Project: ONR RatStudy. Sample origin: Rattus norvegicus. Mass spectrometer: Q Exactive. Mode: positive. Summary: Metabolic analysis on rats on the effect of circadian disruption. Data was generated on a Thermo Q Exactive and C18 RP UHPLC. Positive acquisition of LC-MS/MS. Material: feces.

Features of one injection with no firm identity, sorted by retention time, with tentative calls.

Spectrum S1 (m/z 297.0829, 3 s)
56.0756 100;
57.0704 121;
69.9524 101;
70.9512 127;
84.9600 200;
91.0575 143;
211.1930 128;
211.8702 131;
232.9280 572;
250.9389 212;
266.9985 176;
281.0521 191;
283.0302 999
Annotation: Likely metal adduct ion. This scan alone may not settle the call. Confidence 0.70.

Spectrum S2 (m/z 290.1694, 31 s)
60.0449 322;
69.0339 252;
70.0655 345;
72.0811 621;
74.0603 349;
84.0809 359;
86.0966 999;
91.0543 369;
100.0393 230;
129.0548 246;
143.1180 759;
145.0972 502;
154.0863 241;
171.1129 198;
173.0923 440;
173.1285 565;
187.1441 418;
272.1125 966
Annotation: C12H24N3O5+; most likely C12H23N3O5 as [M+H]+. No structure assigned. This scan alone may not settle the call. Confidence 0.81.
Peak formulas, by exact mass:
  60.0449 = C2H6NO+
  69.0339 = C4H5O+
  70.0655 = C4H8N+
  72.0811 = C4H10N+
  74.0603 = C3H8NO+
  84.0809 = C5H10N+
  86.0966 = C5H12N+
  91.0543 = C7H7+
  100.0393 = C4H6NO2+
  129.0548 = C6H9O3+
  143.1180 = C7H15N2O+
  145.0972 = C6H13N2O2+
  154.0863 = C8H12NO2+
  171.1129 = C8H15N2O2+
  173.0923 = C7H13N2O3+
  173.1285 = C8H17N2O2+
  187.1441 = C9H19N2O2+
Ranked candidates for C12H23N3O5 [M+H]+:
  Gly-Thr-Ile, CCC(C)C(NC(=O)C(NC(=O)CN)C(C)O)C(=O)O, p=0.06
  Ser-Ala-Ile, CCC(C)C(NC(=O)C(C)NC(=O)C(N)CO)C(=O)O, p=0.03
  Gly-Ile-Thr, CCC(C)C(NC(=O)CN)C(=O)NC(C(=O)O)C(C)O, p=0.03
  other, p=0.88

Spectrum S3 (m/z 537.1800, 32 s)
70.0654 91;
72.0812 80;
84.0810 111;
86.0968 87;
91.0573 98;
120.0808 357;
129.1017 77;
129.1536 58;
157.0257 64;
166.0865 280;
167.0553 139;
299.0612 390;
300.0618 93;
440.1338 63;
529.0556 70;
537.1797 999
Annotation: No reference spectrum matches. No confident formula. Low-mass fragments fit 120.0808 C8H10N+, 86.0968 C5H12N+, 84.0810 C5H10N+, 72.0812 C4H10N+, 70.0654 C4H8N+.

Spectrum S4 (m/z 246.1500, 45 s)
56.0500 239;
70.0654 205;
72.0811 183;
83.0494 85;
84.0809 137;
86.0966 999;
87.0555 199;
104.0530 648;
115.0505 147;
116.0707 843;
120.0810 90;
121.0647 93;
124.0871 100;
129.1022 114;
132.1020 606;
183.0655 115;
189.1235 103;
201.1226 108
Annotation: Best ion formula, uncertain: C15H20NO2+. Confidence 0.70.
Peak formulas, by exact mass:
  56.0500 = C3H6N+
  70.0654 = C4H8N+
  72.0811 = C4H10N+
  83.0494 = C5H7O+
  84.0809 = C5H10N+
  86.0966 = C5H12N+
  116.0707 = C5H10NO2+
  120.0810 = C8H10N+
  121.0647 = C8H9O+
  132.1020 = C6H14NO2+

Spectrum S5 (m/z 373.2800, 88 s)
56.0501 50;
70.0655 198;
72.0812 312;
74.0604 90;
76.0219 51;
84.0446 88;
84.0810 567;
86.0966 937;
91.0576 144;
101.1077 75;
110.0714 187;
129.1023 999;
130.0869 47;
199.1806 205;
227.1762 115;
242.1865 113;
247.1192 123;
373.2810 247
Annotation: Tentatively Lys-Ile-Leu, CCC(C)C(NC(=O)C(N)CCCCN)C(=O)NC(CC(C)C)C(=O)O or a related isomer (C18H36N4O4, [M+H]+). Confidence 0.52.
Peak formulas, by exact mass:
  56.0501 = C3H6N+
  70.0655 = C4H8N+
  72.0812 = C4H10N+
  74.0604 = C3H8NO+
  84.0446 = C4H6NO+
  84.0810 = C5H10N+
  86.0966 = C5H12N+
  101.1077 = C5H13N2+
  110.0714 = C5H8N3+
  129.1023 = C6H13N2O+
  130.0869 = C6H12NO2+
  199.1806 = C11H23N2O+
  227.1762 = C12H23N2O2+
  242.1865 = C12H24N3O2+
  373.2810 = precursor

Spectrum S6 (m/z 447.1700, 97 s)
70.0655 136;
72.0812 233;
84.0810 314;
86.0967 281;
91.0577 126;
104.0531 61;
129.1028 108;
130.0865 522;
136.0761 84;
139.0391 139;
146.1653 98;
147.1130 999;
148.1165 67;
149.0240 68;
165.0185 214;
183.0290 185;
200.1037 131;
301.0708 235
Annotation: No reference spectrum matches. Ranked ion formulas (unconfirmed): C21H27N4O5S+ (score 0.13, explains 97%). Low-mass fragments fit 146.1653 C7H20N3+, 86.0967 C5H12N+, 84.0810 C5H10N+, 72.0812 C4H10N+, 70.0655 C4H8N+.

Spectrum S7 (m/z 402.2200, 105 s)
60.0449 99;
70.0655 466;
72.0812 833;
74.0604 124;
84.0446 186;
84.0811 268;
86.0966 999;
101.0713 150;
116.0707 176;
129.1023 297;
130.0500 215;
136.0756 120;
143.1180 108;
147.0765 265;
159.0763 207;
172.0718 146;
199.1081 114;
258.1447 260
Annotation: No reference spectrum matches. No confident formula. Low-mass fragments fit 159.0763 C6H11N2O3+, 130.0500 C5H8NO3+, 116.0707 C5H10NO2+, 101.0713 C4H9N2O+, 86.0966 C5H12N+, 84.0811 C5H10N+, 84.0446 C4H6NO+, 74.0604 C3H8NO+, 72.0812 C4H10N+, 70.0655 C4H8N+, 60.0449 C2H6NO+.

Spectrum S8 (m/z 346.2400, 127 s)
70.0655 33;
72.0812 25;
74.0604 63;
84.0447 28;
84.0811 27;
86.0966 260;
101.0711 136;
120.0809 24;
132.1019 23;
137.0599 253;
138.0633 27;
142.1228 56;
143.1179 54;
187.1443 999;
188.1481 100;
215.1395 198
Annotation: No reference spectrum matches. No confident formula. Low-mass fragments fit 101.0711 C4H9N2O+, 86.0966 C5H12N+, 74.0604 C3H8NO+.

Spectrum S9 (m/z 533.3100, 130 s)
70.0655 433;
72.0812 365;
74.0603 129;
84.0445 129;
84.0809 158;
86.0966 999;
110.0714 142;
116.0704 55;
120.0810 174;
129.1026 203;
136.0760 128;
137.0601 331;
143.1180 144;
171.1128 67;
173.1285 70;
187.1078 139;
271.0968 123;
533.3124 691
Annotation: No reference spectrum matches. No confident formula. Low-mass fragments fit 120.0810 C8H10N+, 116.0704 C5H10NO2+, 86.0966 C5H12N+, 84.0809 C5H10N+, 84.0445 C4H6NO+, 74.0603 C3H8NO+, 72.0812 C4H10N+, 70.0655 C4H8N+.

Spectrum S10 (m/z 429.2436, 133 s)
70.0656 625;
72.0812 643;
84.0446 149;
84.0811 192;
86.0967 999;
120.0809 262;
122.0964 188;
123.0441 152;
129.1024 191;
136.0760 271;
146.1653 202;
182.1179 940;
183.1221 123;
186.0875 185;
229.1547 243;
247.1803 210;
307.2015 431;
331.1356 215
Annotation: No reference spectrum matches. No confident formula. Low-mass fragments fit 146.1653 C7H20N3+, 122.0964 C8H12N+, 120.0809 C8H10N+, 86.0967 C5H12N+, 84.0811 C5H10N+, 84.0446 C4H6NO+, 72.0812 C4H10N+, 70.0656 C4H8N+.

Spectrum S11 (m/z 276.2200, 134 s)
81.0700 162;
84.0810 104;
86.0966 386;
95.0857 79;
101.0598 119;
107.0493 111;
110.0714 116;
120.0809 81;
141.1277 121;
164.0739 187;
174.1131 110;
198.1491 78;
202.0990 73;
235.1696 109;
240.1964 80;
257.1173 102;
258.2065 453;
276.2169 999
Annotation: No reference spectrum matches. No confident formula. Low-mass fragments fit 86.0966 C5H12N+, 84.0810 C5H10N+.

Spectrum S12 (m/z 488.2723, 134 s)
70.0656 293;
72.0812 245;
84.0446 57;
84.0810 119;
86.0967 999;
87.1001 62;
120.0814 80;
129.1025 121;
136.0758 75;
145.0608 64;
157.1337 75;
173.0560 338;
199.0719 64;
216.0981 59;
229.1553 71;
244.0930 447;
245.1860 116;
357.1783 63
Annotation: Best ion formula, uncertain: C21H38N5O8+. Confidence 0.61.
Peak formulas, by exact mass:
  70.0656 = C4H8N+
  72.0812 = C4H10N+
  84.0446 = C4H6NO+
  84.0810 = C5H10N+
  86.0967 = C5H12N+
  120.0814 = C8H10N+
  129.1025 = C6H13N2O+
  136.0758 = C8H10NO+
  145.0608 = C5H9N2O3+
  157.1337 = C8H17N2O+
  173.0560 = C6H9N2O4+
  199.0719 = C8H11N2O4+
  216.0981 = C8H14N3O4+
  229.1553 = C11H21N2O3+
  244.0930 = C9H14N3O5+
  245.1860 = C12H25N2O3+
  357.1783 = C15H25N4O6+

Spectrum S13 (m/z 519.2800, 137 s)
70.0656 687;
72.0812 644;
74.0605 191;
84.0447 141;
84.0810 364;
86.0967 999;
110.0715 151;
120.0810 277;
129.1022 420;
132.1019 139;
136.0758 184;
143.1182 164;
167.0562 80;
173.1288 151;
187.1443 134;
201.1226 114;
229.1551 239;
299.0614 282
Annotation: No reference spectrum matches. No confident formula. Low-mass fragments fit 120.0810 C8H10N+, 86.0967 C5H12N+, 84.0810 C5H10N+, 84.0447 C4H6NO+, 74.0605 C3H8NO+, 72.0812 C4H10N+, 70.0656 C4H8N+.

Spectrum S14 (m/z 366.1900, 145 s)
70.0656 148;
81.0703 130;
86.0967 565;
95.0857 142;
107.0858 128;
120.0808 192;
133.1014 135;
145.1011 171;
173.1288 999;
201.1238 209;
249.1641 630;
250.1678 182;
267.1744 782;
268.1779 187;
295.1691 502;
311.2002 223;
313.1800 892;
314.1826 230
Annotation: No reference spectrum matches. No confident formula. Low-mass fragments fit 145.1011 C11H13+, 133.1014 C10H13+, 120.0808 C8H10N+, 107.0858 C8H11+, 95.0857 C7H11+, 86.0967 C5H12N+, 81.0703 C6H9+, 70.0656 C4H8N+.

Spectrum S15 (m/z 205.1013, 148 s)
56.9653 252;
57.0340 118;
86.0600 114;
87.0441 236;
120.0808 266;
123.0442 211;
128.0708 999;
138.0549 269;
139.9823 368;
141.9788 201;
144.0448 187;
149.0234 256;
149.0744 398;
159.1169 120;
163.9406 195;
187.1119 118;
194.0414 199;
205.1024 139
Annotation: Best ion formula, uncertain: C8H17N2O2S+. This spectrum alone may not be enough to confirm it.

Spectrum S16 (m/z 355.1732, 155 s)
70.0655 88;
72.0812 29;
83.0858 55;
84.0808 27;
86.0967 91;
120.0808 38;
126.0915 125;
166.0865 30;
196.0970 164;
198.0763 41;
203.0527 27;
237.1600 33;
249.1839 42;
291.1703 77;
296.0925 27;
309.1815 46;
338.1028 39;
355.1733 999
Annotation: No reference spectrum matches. No confident formula. Low-mass fragments fit 120.0808 C8H10N+, 86.0967 C5H12N+, 84.0808 C5H10N+, 83.0858 C6H11+, 72.0812 C4H10N+, 70.0655 C4H8N+.

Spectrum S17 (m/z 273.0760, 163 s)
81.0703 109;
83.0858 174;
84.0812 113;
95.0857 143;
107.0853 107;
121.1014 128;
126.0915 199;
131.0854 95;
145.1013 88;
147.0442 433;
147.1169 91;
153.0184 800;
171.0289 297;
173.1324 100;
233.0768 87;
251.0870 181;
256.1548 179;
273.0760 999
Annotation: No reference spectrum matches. No confident formula. Low-mass fragments fit 131.0854 C10H11+, 84.0812 C5H10N+.

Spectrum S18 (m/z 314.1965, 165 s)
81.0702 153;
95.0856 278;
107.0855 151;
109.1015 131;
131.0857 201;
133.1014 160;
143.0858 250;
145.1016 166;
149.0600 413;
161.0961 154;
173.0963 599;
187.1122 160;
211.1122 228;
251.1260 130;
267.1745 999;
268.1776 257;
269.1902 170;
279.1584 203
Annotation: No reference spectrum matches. No confident formula. Neutral losses: H2O + NH3 to 279.1584. Low-mass fragments fit 133.1014 C10H13+, 109.1015 C8H13+, 107.0855 C8H11+, 95.0856 C7H11+, 81.0702 C6H9+.

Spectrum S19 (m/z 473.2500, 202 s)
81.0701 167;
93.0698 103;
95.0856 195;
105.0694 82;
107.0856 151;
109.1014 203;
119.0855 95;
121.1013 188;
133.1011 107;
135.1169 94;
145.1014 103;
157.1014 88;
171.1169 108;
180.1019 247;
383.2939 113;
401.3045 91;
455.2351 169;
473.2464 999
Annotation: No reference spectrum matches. Ranked ion formulas (unconfirmed): C22H37N2O9+ (score 0.11, explains 85%). Low-mass fragments fit 171.1169 C13H15+, 157.1014 C12H13+, 145.1014 C11H13+, 135.1169 C10H15+, 133.1011 C10H13+, 119.0855 C9H11+, 109.1014 C8H13+, 107.0856 C8H11+, 105.0694 C8H9+, 95.0856 C7H11+, 93.0698 C7H9+, 81.0701 C6H9+.

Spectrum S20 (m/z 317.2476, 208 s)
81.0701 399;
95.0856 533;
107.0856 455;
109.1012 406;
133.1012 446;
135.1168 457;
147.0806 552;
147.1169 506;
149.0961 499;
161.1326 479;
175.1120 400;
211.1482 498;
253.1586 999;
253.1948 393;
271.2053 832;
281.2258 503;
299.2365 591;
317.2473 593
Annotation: Ion formula C21H33O2+; adduct and structure open. Confidence 0.99.
Peak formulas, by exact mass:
  81.0701 = C6H9+
  95.0856 = C7H11+
  107.0856 = C8H11+
  109.1012 = C8H13+
  133.1012 = C10H13+
  135.1168 = C10H15+
  147.0806 = C10H11O+
  147.1169 = C11H15+
  149.0961 = C10H13O+
  161.1326 = C12H17+
  175.1120 = C12H15O+
  253.1948 = C19H25+
  271.2053 = C19H27O+
  281.2258 = C21H29+
  299.2365 = C21H31O+
  317.2473 = precursor

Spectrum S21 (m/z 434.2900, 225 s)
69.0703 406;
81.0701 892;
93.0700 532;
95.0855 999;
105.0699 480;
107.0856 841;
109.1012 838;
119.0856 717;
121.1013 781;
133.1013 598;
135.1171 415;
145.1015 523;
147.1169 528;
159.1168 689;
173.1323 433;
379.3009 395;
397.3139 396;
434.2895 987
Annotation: Ion formula C25H40NO5+; adduct and structure open. This scan alone may not settle the call. Confidence 0.97.
Peak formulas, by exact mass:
  69.0703 = C5H9+
  81.0701 = C6H9+
  93.0700 = C7H9+
  95.0855 = C7H11+
  105.0699 = C8H9+
  107.0856 = C8H11+
  109.1012 = C8H13+
  119.0856 = C9H11+
  133.1013 = C10H13+
  135.1171 = C10H15+
  145.1015 = C11H13+
  147.1169 = C11H15+
  159.1168 = C12H15+
  173.1323 = C13H17+
  434.2895 = precursor

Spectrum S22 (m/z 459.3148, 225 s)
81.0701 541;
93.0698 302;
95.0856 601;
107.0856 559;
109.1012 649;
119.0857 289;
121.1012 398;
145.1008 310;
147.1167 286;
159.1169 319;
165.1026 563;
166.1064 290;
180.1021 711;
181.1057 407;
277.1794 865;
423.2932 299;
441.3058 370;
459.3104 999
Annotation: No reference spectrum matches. No confident formula. Neutral losses: H2O to 441.3058, 2 H2O to 423.2932. Low-mass fragments fit 159.1169 C12H15+, 147.1167 C11H15+, 145.1008 C11H13+, 119.0857 C9H11+, 109.1012 C8H13+, 107.0856 C8H11+, 95.0856 C7H11+, 93.0698 C7H9+, 81.0701 C6H9+.

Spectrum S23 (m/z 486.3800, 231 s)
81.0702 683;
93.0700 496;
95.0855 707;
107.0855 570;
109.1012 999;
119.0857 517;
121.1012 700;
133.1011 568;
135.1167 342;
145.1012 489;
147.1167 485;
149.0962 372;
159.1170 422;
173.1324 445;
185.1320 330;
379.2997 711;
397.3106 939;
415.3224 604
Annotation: C27H52NO6+; most likely C27H48O6 as [M+NH4]+. No structure assigned. Confidence 0.90.
Peak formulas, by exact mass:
  81.0702 = C6H9+
  93.0700 = C7H9+
  95.0855 = C7H11+
  107.0855 = C8H11+
  109.1012 = C8H13+
  119.0857 = C9H11+
  133.1011 = C10H13+
  135.1167 = C10H15+
  145.1012 = C11H13+
  147.1167 = C11H15+
  149.0962 = C10H13O+
  159.1170 = C12H15+
  173.1324 = C13H17+
  185.1320 = C14H17+
  397.3106 = C27H41O2+
  415.3224 = C27H43O3+

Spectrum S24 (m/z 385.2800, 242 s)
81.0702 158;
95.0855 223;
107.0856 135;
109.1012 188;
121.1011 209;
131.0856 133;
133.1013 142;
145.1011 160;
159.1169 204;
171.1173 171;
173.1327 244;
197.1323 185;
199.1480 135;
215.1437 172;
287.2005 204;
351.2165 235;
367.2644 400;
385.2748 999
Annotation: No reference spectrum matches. No confident formula. Low-mass fragments fit 173.1327 C13H17+, 171.1173 C13H15+, 159.1169 C12H15+, 145.1011 C11H13+, 133.1013 C10H13+, 131.0856 C10H11+, 109.1012 C8H13+, 107.0856 C8H11+, 95.0855 C7H11+, 81.0702 C6H9+.

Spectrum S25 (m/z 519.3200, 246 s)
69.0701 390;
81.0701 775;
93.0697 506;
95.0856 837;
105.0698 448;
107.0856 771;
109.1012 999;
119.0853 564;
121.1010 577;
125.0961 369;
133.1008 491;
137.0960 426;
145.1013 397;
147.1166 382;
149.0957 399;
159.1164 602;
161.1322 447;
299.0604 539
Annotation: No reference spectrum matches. No confident formula. Low-mass fragments fit 161.1322 C12H17+, 159.1164 C12H15+, 147.1166 C11H15+, 145.1013 C11H13+, 133.1008 C10H13+, 119.0853 C9H11+, 109.1012 C8H13+, 107.0856 C8H11+, 105.0698 C8H9+, 95.0856 C7H11+, 93.0697 C7H9+, 81.0701 C6H9+, 69.0701 C5H9+.
